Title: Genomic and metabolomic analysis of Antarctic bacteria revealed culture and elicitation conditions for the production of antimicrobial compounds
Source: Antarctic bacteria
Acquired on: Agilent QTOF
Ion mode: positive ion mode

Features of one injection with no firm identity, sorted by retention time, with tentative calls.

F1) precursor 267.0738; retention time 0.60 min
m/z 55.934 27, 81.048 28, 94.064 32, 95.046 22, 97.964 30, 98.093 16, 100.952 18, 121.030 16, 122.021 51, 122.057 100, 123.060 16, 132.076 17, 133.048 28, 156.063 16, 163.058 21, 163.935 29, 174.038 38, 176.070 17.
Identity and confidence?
Best ion formula, uncertain: C10H16N2NaO3S+. This scan alone may not settle the call.
Candidates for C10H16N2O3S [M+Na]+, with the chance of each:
Cyclo(L-Pro-OMet), C[S+]([O-])CCC1NC(=O)C2CCCN2C1=O 0.26
other 0.74

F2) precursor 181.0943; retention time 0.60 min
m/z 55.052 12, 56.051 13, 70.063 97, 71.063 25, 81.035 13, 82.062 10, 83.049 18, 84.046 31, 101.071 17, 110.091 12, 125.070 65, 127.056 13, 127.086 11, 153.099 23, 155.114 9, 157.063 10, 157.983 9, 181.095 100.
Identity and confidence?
Precursor loses CO to 153.099. Best ion formula, uncertain: C7H14N2NaO2+. Another ion of the same compound would help confirm this.

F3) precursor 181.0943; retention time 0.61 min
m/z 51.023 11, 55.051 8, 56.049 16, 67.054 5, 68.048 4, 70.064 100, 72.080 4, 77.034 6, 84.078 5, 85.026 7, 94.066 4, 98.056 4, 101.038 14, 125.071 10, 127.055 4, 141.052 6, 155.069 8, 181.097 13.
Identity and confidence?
Low-mass fragments fit 70.064 C4H8N+, 56.049 C3H6N+. Often a marker: 70.064 (proline immonium); isomers are possible.

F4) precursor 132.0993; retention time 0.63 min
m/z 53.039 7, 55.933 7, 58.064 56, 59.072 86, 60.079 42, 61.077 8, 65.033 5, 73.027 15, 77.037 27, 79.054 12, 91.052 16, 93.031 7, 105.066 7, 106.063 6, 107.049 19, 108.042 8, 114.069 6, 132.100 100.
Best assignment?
Precursor loses C3H9N to 73.027. Low-mass fragments fit 73.027 C3H5O2+, 60.079 C3H10N+, 58.064 C3H8N+.

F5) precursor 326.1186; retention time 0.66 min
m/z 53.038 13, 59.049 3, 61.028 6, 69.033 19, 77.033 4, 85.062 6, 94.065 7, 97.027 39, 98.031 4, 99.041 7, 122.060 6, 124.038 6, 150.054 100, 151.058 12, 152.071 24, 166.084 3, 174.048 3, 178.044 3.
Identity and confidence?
Low-mass fragments fit 94.065 C6H8N+, 61.028 C2H5O2+.

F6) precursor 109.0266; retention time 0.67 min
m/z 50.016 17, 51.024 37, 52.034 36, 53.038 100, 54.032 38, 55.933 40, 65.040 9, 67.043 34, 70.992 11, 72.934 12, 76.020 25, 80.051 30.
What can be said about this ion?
No confident match or formula.

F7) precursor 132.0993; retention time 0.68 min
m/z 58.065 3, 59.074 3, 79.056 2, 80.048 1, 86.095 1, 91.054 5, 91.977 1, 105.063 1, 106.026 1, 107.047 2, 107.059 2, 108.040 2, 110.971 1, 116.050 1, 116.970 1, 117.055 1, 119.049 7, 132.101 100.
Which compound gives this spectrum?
Precursor loses CH2O2 to 86.095. Low-mass fragments fit 86.095 C5H12N+, 58.065 C3H8N+.

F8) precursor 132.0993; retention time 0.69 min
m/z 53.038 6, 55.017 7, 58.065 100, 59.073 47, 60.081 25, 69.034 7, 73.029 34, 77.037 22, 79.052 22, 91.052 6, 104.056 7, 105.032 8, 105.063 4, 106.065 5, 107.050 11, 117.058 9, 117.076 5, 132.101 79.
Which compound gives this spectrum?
Low-mass fragments fit 60.081 C3H10N+, 58.065 C3H8N+.

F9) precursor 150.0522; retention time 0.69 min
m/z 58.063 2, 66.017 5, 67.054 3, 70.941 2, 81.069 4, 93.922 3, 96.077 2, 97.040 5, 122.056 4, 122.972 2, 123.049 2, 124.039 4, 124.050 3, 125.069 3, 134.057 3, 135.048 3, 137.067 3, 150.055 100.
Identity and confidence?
Low-mass fragments fit 97.040 C4H5N2O+, 67.054 C5H7+.

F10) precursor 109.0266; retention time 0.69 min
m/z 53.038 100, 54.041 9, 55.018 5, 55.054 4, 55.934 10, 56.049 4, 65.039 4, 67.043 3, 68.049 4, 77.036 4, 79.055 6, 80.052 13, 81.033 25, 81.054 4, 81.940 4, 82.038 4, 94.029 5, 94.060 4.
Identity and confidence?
Precursor loses CO to 81.033. Main product ions: 81.033 C5H5O+, 53.038 C4H5+. Ion C6H5O2+, likely [M+H]+ of C6H4O2; structure open.

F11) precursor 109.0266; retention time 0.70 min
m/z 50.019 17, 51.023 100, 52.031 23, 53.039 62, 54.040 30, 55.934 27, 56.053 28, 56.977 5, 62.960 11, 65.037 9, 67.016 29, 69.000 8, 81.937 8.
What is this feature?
Precursor loses C2H2O to 67.016. Low-mass fragments fit 53.039 C4H5+.

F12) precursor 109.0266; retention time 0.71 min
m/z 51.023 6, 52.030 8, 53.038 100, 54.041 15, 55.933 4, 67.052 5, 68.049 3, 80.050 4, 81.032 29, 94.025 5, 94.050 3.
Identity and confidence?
Precursor loses CO to 81.032. Fragment formulas: 81.032 C5H5O+, 53.038 C4H5+, 51.023 C4H3+. Ion C6H5O2+, likely [M+H]+ of C6H4O2; structure open.

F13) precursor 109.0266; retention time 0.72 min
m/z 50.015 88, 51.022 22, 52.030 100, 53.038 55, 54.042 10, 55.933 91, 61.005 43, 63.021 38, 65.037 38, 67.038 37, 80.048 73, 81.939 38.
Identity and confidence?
Precursor loses CO2 to 65.037, CH2O2 to 63.021.

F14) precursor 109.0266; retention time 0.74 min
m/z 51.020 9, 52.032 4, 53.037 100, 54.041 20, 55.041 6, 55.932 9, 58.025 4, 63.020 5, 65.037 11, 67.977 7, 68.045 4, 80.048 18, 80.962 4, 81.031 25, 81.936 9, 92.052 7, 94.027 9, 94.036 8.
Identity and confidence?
Precursor loses CO to 81.031, CO2 to 65.037.

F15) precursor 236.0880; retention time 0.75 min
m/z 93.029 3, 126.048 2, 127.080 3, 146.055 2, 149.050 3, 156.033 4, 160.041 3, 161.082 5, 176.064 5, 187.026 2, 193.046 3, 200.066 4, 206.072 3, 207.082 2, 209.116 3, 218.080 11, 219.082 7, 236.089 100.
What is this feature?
Precursor loses 2 H2O to 200.066.

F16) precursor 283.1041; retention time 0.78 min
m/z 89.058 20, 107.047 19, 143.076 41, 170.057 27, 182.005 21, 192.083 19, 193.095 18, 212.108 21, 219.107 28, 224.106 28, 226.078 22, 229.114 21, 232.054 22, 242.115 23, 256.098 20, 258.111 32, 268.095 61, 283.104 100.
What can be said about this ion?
Best ion formula, uncertain: C16H15N2O3+. This scan alone may not settle the call. Much of the strong signal is not assigned to this ion.

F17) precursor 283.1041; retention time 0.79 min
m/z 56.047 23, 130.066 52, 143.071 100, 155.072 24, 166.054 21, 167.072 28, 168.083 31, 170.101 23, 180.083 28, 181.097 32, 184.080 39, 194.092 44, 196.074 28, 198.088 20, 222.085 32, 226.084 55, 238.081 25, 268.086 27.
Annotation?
Precursor loses CH3NO to 238.081. Best ion formula, uncertain: C16H15N2O3+. This scan alone may not settle the call.

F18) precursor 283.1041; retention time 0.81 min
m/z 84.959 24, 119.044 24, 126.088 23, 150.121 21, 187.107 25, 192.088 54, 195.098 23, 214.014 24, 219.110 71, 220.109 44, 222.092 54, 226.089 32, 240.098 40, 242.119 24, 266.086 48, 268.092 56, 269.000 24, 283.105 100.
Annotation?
Precursor loses HNCO to 240.098. Best ion formula, uncertain: C16H15N2O3+. This scan alone may not settle the call. Much of the strong signal is not assigned to this ion.

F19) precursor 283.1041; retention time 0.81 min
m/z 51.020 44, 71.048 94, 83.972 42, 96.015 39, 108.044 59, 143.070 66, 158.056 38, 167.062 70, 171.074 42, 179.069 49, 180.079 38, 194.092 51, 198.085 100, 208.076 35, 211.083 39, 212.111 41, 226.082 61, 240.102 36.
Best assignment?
Best ion formula, uncertain: C16H15N2O3+. This scan alone may not settle the call. Much of the strong signal is not assigned to this ion.

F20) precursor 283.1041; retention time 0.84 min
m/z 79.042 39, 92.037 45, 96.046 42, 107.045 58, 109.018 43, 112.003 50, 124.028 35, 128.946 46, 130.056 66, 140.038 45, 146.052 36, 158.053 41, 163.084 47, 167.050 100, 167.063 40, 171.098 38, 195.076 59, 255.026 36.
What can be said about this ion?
Best ion formula, uncertain: C16H15N2O3+. This scan alone may not settle the call. Much of the strong signal is not assigned to this ion.

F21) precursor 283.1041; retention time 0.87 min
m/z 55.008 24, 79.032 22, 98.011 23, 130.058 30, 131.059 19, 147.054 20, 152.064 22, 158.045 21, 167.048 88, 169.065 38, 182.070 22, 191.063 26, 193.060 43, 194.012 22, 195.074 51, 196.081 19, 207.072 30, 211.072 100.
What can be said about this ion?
Best ion formula, uncertain: C16H15N2O3+. This scan alone may not settle the call. Much of the strong signal is not assigned to this ion.

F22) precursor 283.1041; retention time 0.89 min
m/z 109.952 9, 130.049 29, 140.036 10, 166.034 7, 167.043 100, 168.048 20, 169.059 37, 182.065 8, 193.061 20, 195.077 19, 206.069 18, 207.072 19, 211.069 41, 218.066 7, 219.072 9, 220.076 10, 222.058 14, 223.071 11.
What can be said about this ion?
Best ion formula, uncertain: C16H15N2O3+. This scan alone may not settle the call.
Candidates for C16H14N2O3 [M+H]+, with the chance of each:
(1-methyl-5-nitro-3-phenylindol-2-yl)methanol, Cn1c(CO)c(-c2ccccc2)c2cc([N+](=O)[O-])ccc21 0.26
other 0.74

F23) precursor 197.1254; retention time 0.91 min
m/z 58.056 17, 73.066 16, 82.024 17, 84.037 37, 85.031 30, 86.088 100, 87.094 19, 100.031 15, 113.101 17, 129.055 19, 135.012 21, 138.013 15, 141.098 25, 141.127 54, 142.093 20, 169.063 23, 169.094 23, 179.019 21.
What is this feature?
Precursor loses C2H4 to 169.094.

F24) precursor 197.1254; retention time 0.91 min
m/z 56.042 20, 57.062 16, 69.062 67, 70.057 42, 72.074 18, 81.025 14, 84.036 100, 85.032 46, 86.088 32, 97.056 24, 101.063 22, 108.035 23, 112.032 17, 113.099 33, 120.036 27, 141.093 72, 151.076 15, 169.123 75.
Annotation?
Unassigned.

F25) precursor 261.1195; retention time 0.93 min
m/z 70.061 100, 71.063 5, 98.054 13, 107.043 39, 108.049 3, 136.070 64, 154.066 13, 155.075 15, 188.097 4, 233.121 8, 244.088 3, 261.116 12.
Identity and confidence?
The ion is C14H17N2O3+. This scan alone may not settle the call. Much of the strong signal is not assigned to this ion.
